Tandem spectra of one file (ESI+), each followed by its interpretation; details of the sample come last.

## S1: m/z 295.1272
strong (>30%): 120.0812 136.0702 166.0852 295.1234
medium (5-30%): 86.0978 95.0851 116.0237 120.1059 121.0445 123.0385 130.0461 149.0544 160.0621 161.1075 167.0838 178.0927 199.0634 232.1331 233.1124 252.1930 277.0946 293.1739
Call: The ion is C14H19N2O5+. This scan alone may not settle the call. Retention time: 2.1 min.

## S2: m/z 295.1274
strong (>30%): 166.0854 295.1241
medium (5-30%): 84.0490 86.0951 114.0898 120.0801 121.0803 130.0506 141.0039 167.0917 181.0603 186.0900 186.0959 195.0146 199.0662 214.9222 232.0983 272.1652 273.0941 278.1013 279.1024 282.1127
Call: Losses from the precursor: NH3 to 278.1013, C5H7NO3 to 166.0854. Tentative formulas, best first: C14H19N2O5+, score 0.78. Top candidate: [M+H]+ of C14H18N2O5. If C14H19N2O5+: main product ions: 278.1013 C14H16NO5+, 186.0900 C12H12NO+, 181.0603 C8H9N2O3+, 166.0854 C9H12NO2+, 130.0506 C5H8NO3+, 120.0801 C8H10N+, 86.0951 C5H12N+. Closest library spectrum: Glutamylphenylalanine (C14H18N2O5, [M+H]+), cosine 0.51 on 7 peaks; too weak to name it. Retention time: 2.1 min.

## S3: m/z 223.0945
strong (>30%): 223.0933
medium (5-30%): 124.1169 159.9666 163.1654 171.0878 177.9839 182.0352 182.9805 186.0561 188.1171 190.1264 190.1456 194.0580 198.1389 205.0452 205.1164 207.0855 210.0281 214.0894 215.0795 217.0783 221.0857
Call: Ion formula probably C10H16NaO4+. This ion alone may not settle the call. Some main peaks are unassigned, so the spectrum may be mixed. Retention time: 2.1 min.

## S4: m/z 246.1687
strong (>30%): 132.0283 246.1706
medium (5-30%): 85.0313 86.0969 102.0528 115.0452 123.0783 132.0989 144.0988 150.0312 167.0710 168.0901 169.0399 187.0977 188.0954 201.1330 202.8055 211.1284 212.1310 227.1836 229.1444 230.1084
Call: Ion formula probably C12H24NO4+. Retention time: 2.1 min.

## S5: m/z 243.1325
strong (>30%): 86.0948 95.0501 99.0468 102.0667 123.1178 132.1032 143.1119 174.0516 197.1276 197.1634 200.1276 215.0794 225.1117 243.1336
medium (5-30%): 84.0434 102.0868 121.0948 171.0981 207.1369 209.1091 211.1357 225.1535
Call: Ion formula probably C11H19N2O4+. Some main peaks are unassigned, so the spectrum may be mixed. Retention time: 2.2 min.

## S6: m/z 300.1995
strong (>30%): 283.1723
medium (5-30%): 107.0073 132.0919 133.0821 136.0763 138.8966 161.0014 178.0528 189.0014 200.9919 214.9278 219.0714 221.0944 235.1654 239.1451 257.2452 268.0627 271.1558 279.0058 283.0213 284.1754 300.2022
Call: Ion formula probably C12H30NO7+. This scan alone may not settle the call. Some main peaks are unassigned, so the spectrum may be mixed. Retention time: 2.2 min.

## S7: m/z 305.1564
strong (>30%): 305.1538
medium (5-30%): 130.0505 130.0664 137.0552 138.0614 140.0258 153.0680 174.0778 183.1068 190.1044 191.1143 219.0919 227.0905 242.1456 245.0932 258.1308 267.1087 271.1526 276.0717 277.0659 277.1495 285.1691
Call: Ion formula probably C12H26NaO7+. This ion alone may not settle the call. Retention time: 2.2 min.

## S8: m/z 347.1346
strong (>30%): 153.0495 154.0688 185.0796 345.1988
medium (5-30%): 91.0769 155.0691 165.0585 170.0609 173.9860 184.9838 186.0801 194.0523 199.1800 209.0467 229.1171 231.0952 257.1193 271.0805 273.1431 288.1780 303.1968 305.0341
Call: Ion formula probably C15H23O9+. This scan alone may not settle the call. Some main peaks are unassigned, so the spectrum may be mixed. Retention time: 2.2 min.

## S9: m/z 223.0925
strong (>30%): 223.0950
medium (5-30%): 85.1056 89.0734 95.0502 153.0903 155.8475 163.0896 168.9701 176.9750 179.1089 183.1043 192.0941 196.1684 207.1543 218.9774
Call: Ion formula probably C10H16NaO4+. This ion alone may not settle the call. Retention time: 2.1 min.

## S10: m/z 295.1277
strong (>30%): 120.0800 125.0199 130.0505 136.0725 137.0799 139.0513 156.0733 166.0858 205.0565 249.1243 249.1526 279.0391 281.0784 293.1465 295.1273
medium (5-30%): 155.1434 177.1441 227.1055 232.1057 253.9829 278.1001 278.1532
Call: C14H19N2O5+; most likely C14H18N2O5 as [M+H]+. No structure assigned. Retention time: 2.1 min.

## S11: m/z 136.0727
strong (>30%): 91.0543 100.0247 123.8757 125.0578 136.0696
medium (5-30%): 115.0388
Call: No formula scored well. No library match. Retention time: 2.1 min.

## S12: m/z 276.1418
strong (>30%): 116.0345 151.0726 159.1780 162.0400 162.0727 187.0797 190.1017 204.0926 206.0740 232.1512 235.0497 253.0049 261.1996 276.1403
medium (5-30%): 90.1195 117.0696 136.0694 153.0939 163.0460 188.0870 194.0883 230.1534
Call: Losses from the precursor: CO2 to 232.1512. Fragments with one fitting formula: 117.0696 C9H9+. No formula scored well. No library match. Retention time: 2.1 min.

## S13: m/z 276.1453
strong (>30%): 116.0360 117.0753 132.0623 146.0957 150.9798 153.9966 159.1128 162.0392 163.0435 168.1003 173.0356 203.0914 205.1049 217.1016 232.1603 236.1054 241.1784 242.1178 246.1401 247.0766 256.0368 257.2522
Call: Fragments with one fitting formula: 146.0957 C10H12N+. No formula scored well. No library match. Retention time: 2.1 min.

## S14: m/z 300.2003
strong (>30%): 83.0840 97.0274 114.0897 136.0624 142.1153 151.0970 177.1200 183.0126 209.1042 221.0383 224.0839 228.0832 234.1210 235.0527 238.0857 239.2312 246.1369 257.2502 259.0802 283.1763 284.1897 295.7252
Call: The ion is C12H30NO7+. This scan alone may not settle the call. Some main peaks are unassigned, so the spectrum may be mixed. Retention time: 2.2 min.

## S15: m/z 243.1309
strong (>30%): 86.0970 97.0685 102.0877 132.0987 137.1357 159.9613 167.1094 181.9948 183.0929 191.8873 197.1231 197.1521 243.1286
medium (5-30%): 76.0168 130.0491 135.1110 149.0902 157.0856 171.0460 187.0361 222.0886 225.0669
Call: Fragments with one fitting formula: 86.0970 C5H12N+. No formula scored well. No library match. Retention time: 2.2 min.

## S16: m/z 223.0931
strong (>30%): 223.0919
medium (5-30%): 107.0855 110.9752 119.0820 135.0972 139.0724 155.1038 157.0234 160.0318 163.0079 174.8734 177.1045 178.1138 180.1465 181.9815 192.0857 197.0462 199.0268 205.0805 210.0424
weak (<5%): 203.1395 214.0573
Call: Ion formula probably C10H16NaO4+. This ion alone may not settle the call. Retention time: 2.1 min.

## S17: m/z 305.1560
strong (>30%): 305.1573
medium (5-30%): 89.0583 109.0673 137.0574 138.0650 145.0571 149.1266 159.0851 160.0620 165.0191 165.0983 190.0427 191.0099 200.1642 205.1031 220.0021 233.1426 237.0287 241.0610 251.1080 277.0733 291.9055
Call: Ion formula probably C12H26NaO7+. This ion alone may not settle the call. Retention time: 2.2 min.

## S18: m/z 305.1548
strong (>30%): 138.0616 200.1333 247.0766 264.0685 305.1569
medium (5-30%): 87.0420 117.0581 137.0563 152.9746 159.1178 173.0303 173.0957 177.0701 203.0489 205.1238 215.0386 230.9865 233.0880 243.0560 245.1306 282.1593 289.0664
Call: Ion formula probably C12H26NaO7+. This ion alone may not settle the call. Some main peaks are unassigned, so the spectrum may be mixed. Retention time: 2.1 min.

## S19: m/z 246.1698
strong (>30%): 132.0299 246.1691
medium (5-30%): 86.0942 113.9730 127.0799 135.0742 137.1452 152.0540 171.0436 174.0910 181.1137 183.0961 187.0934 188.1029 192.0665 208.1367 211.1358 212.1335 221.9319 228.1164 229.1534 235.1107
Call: Ion formula probably C12H24NO4+. Retention time: 2.1 min.

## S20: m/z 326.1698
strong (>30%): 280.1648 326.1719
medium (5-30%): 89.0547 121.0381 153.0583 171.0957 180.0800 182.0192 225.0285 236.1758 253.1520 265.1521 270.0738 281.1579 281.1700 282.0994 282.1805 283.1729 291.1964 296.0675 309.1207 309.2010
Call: Losses from the precursor: CO2 to 282.1805, CH2O2 to 280.1648. Tentative formulas, best first: C15H24N3O5+, score 0.11. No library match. Retention time: 2.2 min.

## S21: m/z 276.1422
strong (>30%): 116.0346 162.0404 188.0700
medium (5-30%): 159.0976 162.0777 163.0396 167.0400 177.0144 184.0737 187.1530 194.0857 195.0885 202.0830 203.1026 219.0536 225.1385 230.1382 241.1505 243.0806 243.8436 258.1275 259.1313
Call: Losses from the precursor: CH2O2 to 230.1382. No formula scored well. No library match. Retention time: 2.1 min.

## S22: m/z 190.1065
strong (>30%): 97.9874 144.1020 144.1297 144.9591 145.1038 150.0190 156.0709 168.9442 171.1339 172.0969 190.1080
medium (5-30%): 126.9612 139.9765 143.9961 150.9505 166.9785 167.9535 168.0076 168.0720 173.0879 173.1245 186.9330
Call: The ion is C8H16NO4+. Some main peaks are unassigned, so the spectrum may be mixed. Retention time: 2.1 min.

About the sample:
Sample origin: Homo sapiens
Acquired on: maXis
Study design: Forensic study of skin chemistry from swabs of volunteers' hands (fingers and palm) and of their personal objects such as phones, keys and wallets. Samples come from many healthy volunteers, analysed by LC-MS/MS.
This injection: clinical group: healthy; method: C18 reverse phase, ESI positive, maXis Impact HD; material: skin swab, index finger; extract: ethanol-water (1:1)
Project: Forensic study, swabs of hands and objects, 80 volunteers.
Tags: Forensic, Objects, Human habitat, Hands, Skin, Swab
Repository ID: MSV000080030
